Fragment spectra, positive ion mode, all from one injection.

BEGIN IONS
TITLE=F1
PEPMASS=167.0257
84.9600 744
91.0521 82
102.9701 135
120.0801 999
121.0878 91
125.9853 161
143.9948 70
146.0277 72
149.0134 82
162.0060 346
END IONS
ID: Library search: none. No formula scored well. It comes off at 36 s.

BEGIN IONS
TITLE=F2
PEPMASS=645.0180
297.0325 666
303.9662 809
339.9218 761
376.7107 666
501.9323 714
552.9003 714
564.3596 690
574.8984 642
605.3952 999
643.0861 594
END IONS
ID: Likely inorganic or metal-containing ion. It comes off at 42 s.

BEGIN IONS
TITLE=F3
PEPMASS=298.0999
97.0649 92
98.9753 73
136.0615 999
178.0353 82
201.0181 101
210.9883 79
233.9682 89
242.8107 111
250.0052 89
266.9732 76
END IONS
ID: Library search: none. No formula scored well. By mass alone: 97.0649 C6H9O+. It comes off at 67 s.

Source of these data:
Sample origin: Homo sapiens
Acquired on: impact
Method: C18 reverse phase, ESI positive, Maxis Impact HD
Material: feces
Extract: ethanol-water (9:1)
Time: day 6
Clinical group: healthy
Title: Malawi Legume Study
